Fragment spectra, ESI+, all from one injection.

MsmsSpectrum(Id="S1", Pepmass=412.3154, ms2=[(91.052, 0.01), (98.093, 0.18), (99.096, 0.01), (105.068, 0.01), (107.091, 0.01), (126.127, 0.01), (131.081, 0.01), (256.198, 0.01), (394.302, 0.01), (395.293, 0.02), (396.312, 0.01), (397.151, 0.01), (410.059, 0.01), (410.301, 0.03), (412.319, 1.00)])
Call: Composition C27H42NO2+; not identified further. A better scan would help confirm this. tR 688 s.

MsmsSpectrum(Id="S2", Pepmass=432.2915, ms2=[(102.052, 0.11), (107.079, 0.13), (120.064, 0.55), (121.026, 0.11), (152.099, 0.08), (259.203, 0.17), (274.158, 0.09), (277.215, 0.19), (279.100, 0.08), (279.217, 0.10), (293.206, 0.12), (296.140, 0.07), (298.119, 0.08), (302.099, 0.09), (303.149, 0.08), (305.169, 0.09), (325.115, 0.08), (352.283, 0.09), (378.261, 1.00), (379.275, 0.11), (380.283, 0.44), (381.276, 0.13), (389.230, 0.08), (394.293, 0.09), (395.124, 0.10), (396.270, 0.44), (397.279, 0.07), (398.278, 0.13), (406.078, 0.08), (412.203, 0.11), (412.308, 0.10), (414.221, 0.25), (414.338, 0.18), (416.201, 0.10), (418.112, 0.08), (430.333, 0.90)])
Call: Mass differences fit 2 H2O to 396.270, 3 H2O to 378.261. Small ions: 120.064 C4H10NO3+, 107.079 C3H11N2O2+. Formula: undetermined. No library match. tR 702 s.

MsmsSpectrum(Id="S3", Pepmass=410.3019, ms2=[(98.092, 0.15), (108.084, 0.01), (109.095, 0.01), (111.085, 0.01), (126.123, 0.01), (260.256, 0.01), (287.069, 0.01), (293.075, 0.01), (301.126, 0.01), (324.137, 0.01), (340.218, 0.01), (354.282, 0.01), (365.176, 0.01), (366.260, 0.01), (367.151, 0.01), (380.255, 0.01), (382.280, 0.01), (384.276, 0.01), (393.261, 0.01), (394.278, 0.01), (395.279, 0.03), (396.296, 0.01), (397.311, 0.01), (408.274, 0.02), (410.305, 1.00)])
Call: Ion C27H40NO2+, likely [M+H]+ of C27H39NO2; structure open. tR 707 s.

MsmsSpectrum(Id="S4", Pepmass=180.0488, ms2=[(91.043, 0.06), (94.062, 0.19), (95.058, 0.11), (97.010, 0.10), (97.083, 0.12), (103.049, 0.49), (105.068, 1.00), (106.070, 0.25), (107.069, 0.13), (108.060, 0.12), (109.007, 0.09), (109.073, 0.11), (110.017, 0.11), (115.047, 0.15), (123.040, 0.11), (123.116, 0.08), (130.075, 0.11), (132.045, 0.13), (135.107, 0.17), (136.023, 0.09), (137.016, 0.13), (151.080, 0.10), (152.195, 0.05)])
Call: Mass differences fit CH4S to 132.045. Formula: undetermined. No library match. tR 714 s.

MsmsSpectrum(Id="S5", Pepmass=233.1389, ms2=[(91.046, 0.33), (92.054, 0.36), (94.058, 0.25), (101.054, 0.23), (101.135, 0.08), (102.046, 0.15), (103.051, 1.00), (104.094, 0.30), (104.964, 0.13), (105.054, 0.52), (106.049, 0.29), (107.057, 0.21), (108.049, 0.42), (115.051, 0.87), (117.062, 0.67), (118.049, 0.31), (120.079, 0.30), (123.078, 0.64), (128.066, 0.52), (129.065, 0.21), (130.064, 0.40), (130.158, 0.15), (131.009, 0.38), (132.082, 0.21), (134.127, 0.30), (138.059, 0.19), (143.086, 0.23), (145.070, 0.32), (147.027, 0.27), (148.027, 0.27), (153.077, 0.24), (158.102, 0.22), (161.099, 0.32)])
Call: Small ions: 130.158 C8H20N+, 105.054 C4H9O3+. Formula: undetermined. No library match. tR 717 s.

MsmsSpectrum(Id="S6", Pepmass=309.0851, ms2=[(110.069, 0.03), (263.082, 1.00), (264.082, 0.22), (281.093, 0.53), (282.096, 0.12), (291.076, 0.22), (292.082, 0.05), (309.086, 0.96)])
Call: Likely Flazin, O=C(O)c1cc2c([nH]c3ccccc32)c(-c2ccc(CO)o2)n1 (C17H12N2O4, [M+H]+). Estimated probability 0.74. tR 719 s.
Peak assignments: 263.082 C16H11N2O2+ loss of CH2O2 | 281.093 C16H13N2O3+ loss of CO | 291.076 C17H11N2O3+ loss of H2O | 309.086 C17H13N2O4+ (precursor)
Possible structures for C17H12N2O4 [M+H]+ (probability): Flazin, O=C(O)c1cc2c([nH]c3ccccc32)c(-c2ccc(CO)o2)n1, p=0.74 | other, p=0.26

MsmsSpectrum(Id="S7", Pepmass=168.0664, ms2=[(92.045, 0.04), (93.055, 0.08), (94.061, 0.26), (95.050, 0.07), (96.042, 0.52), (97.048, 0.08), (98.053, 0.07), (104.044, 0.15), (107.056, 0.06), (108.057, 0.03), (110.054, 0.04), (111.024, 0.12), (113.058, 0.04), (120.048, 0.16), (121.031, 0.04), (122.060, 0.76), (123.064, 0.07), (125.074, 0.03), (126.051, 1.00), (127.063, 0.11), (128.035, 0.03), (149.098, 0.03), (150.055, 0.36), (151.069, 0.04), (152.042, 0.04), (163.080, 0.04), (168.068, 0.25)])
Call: Mass differences fit H2O to 150.055, CH2O2 to 122.060. Formula: undetermined. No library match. tR 720 s.

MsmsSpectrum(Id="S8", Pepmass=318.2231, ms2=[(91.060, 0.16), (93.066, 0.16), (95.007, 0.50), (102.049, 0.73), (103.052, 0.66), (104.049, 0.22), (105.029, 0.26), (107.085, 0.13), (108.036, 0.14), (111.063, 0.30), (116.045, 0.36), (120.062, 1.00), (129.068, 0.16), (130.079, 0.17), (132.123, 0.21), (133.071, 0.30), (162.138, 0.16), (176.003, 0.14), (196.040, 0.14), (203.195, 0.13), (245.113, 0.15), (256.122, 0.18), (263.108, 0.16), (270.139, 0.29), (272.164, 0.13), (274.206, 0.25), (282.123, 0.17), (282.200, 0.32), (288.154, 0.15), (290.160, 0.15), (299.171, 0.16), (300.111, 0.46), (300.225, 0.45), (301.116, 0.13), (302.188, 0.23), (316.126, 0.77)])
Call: Ion formula probably C16H32NO5+. A better scan would help confirm this. Much of the strong signal is not assigned to this ion. tR 738 s.

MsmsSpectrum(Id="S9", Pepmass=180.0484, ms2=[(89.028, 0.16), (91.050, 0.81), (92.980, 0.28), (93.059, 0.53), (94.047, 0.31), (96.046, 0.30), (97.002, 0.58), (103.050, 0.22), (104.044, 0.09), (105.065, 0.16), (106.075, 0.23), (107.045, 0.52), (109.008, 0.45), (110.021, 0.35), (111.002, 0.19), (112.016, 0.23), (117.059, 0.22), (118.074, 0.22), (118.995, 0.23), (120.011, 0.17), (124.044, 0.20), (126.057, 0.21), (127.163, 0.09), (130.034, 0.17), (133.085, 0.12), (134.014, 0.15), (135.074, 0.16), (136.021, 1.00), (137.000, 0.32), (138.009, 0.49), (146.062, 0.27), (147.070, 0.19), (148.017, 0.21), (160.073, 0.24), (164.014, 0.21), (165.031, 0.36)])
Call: Ion formula probably C9H10NOS+. A better scan would help confirm this. Much of the strong signal is not assigned to this ion. tR 740 s.

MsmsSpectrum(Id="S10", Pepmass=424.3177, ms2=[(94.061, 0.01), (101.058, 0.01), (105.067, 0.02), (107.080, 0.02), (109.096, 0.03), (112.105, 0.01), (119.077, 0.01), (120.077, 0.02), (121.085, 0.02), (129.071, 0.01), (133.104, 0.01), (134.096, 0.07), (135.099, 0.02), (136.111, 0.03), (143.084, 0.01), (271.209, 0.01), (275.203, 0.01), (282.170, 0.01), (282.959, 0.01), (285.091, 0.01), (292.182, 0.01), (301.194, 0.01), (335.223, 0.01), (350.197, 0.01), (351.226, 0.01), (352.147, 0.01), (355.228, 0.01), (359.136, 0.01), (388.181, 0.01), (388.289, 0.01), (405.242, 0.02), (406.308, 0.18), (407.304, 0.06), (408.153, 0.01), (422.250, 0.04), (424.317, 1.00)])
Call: Mass differences fit H2O to 406.308. Small ions: 121.085 C5H13O3+, 107.080 C3H11N2O2+. Formula: undetermined. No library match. tR 743 s.

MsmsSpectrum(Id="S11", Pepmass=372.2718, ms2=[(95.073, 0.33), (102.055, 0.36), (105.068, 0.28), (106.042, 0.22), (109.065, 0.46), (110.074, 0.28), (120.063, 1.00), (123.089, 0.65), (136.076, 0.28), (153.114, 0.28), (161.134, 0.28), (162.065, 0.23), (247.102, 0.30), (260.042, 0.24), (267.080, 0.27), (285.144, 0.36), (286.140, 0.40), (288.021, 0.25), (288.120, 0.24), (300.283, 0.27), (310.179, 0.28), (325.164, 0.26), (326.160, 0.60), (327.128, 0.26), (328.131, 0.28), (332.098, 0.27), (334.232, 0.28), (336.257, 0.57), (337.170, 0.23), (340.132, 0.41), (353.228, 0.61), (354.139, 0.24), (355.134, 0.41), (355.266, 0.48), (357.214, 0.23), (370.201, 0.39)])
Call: Ion formula probably C20H38NO5+. A better scan would help confirm this. Much of the strong signal is not assigned to this ion. tR 745 s.

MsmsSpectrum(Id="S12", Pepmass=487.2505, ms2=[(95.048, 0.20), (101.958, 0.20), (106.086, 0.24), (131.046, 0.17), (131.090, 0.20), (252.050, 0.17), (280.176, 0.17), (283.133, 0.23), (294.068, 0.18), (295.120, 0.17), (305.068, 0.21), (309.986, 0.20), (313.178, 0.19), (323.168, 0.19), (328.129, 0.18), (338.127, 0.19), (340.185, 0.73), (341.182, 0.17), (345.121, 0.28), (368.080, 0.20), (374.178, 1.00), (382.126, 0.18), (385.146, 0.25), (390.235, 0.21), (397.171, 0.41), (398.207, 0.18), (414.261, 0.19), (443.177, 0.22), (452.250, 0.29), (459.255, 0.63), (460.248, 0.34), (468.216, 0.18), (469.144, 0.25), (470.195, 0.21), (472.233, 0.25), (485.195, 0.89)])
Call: Mass differences fit CO to 459.255. Small ions: 106.086 C4H12NO2+. Formula: undetermined. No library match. tR 746 s.

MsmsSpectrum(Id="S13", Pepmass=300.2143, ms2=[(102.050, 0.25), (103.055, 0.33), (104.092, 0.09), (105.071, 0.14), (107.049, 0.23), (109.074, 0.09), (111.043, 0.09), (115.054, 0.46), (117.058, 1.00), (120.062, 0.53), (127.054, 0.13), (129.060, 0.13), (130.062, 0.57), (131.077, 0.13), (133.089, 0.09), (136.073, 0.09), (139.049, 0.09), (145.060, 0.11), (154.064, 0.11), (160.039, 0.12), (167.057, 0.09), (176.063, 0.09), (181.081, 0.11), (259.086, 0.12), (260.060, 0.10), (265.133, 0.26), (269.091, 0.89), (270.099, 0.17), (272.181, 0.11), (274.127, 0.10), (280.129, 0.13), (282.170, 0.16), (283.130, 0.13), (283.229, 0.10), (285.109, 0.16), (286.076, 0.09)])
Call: Ion formula probably C16H30NO4+. Another ion of the same compound would help confirm this. tR 748 s.

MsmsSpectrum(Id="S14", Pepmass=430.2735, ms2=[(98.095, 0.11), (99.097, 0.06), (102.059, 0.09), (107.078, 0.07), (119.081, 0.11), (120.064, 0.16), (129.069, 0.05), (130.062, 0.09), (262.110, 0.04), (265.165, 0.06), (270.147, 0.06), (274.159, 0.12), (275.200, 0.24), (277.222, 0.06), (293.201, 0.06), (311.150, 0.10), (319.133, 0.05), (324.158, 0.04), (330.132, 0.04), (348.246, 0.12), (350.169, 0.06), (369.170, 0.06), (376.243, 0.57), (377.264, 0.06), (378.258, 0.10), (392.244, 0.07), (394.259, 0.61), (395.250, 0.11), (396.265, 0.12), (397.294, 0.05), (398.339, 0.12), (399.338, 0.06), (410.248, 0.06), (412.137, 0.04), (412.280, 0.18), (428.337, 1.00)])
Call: Mass differences fit 3 H2O to 376.243. Small ions: 120.064 C4H10NO3+, 98.095 C6H12N+. Formula: undetermined. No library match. tR 755 s.

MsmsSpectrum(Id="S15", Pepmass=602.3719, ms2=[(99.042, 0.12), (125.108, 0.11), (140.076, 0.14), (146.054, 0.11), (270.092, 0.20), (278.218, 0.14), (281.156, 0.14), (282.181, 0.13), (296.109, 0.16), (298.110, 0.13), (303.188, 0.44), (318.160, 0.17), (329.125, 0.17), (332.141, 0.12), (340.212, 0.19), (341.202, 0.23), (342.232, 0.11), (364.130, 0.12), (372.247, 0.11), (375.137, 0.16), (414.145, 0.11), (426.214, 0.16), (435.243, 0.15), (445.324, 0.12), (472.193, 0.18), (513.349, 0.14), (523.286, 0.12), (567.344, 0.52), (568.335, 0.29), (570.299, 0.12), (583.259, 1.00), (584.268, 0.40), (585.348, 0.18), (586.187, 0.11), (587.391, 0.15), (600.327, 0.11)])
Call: Mass differences fit NH3 to 585.348. Small ions: 125.108 C7H13N2+. Formula: undetermined. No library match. tR 763 s.

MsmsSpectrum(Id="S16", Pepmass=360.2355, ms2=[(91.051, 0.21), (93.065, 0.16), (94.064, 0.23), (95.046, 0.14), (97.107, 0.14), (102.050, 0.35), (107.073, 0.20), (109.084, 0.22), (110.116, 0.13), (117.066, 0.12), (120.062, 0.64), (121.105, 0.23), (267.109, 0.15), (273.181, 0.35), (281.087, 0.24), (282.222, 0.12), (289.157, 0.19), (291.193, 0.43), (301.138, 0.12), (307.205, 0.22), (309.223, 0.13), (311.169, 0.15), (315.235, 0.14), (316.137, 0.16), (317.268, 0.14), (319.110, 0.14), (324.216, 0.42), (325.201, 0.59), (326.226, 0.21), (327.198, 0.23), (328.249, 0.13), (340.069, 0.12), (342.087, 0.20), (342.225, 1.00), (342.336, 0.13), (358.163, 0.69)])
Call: Ion formula probably C18H34NO6+. Much of the strong signal is not assigned to this ion. tR 766 s.

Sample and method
Species: Bacillus axarquiensis
Acquired on: micrOTOF-Q II
This injection: medium: A1 liquid medium; material: bacterial culture extract; extract: ethyl acetate; insecticidal activity class: C; method: C18 reverse phase, ESI positive, micrOTOF-Q II
Title: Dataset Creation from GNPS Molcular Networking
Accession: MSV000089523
